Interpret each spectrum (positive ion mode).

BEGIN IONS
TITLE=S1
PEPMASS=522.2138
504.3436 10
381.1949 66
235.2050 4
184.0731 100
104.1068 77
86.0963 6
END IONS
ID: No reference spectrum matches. Tentative formulas, best first: C26H36NO8S+ (87% of fragment height). Assuming C26H36NO8S+: fragments: 235.2050 C16H27O+, 104.1068 C5H14NO+, 86.0963 C5H12N+. RT 14.2 min.

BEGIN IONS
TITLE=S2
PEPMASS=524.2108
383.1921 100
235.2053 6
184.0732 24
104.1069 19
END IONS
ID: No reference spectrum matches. Tentative formulas, best first: C25H34NO11+ (90% of fragment height). Low-mass fragments fit 104.1069 C5H14NO+. Often a marker: 104.1069 (choline); isomers are possible. RT 14.2 min.

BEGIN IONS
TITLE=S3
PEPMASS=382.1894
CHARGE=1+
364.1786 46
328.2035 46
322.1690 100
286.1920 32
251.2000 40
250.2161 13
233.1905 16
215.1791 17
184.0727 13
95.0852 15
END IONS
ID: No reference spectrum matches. No formula scored well. Losses from the precursor: H2O to 364.1786, C2H4O2 to 322.1690. Low-mass fragments fit 95.0852 C7H11+. RT 14.2 min.

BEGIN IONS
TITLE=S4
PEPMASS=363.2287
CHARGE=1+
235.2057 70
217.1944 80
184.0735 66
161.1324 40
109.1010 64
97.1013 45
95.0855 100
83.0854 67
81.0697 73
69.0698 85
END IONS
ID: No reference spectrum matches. Tentative formulas, best first: C18H36O5P+ (90% of fragment height). Top candidate: [M+H]+ of C18H35O5P. Assuming C18H36O5P+: peaks explained: 235.2057 C16H27O+, 217.1944 C16H25+, 161.1324 C12H17+, 109.1010 C8H13+, 97.1013 C7H13+, 95.0855 C7H11+, 83.0854 C6H11+, 81.0697 C6H9+, 69.0698 C5H9+. RT 14.2 min.

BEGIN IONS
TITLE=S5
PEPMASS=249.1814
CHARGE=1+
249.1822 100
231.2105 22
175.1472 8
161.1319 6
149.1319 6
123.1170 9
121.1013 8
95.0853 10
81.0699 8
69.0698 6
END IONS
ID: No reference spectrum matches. No formula scored well. Low-mass fragments fit 123.1170 C9H15+, 95.0853 C7H11+, 81.0699 C6H9+, 69.0698 C5H9+. RT 14.3 min.

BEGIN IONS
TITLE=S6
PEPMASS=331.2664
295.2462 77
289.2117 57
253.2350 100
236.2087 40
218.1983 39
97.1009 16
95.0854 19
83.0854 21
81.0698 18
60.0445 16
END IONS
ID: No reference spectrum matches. No formula scored well. Losses from the precursor: 2 H2O to 295.2462. Low-mass fragments fit 97.1009 C7H13+, 95.0854 C7H11+, 83.0854 C6H11+, 81.0698 C6H9+, 60.0445 C2H6NO+. RT 14.3 min.

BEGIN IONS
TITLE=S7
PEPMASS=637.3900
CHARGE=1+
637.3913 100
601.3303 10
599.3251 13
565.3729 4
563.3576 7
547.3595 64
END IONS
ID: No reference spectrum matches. No formula scored well. RT 14.3 min.

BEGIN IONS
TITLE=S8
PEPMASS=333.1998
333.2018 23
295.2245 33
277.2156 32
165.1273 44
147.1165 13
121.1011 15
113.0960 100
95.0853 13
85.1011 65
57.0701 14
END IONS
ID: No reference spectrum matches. No formula scored well. Low-mass fragments fit 165.1273 C11H17O+, 147.1165 C11H15+, 121.1011 C9H13+, 113.0960 C7H13O+, 95.0853 C7H11+, 85.1011 C6H13+, 57.0701 C4H9+. RT 14.3 min.

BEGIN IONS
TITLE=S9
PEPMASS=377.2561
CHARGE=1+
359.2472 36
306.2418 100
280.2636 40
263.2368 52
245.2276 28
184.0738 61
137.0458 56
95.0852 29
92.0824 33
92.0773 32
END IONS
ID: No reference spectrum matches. No formula scored well. Low-mass fragments fit 137.0458 C5H5N4O+, 95.0852 C7H11+. RT 14.3 min.

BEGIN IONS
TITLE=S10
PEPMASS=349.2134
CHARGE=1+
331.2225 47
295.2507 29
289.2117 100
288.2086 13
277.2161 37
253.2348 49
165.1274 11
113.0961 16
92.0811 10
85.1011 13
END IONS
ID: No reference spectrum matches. No formula scored well. Low-mass fragments fit 165.1274 C11H17O+, 113.0961 C7H13O+, 85.1011 C6H13+. RT 14.3 min.

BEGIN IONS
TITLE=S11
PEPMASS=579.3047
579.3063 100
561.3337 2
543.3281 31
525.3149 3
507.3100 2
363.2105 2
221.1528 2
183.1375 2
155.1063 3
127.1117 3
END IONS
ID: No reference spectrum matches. No formula scored well. Losses from the precursor: HCl to 543.3281. Low-mass fragments fit 155.1063 C9H15O2+, 127.1117 C8H15O+. RT 14.4 min.

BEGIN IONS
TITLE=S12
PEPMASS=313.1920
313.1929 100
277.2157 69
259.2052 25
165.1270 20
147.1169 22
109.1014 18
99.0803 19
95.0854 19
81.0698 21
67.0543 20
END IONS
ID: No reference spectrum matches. No formula scored well. Losses from the precursor: HCl to 277.2157. Low-mass fragments fit 165.1270 C11H17O+, 147.1169 C11H15+, 109.1014 C8H13+, 99.0803 C6H11O+, 95.0854 C7H11+, 81.0698 C6H9+, 67.0543 C5H7+. RT 14.4 min.

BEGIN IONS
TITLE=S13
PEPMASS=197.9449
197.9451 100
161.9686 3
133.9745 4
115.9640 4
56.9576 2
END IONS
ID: Reads as inorganic or metal-containing ion. RT 14.4 min.

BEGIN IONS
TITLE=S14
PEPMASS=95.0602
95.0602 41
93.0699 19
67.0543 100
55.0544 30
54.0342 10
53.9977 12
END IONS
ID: Likely formula C5H6N2 ([M+H]+, ion C5H7N2+). RT 14.5 min.

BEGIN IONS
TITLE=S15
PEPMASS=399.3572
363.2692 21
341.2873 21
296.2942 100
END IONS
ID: [M+H]+ of C23H46N2O3; probably pendecamaine, CCCCCCCCCCCCCCCC(=O)NCCC[N+](C)(C)CC(=O)[O-] or a near isomer. RT 14.6 min.
Peak formulas, by exact mass: 296.2942: C19H38NO+
Candidates for C23H46N2O3 [M+H]+, with the chance of each: 0.75 pendecamaine, CCCCCCCCCCCCCCCC(=O)NCCC[N+](C)(C)CC(=O)[O-] | 0.25 other

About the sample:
Species: Homo sapiens
Run details: method: LC-MS/MS positive, data-dependent MS2 setting IE2; material: vaginal fluid
Dataset: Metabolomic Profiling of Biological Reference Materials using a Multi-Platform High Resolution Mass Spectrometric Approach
Tags: Metabolomics, Biofluid
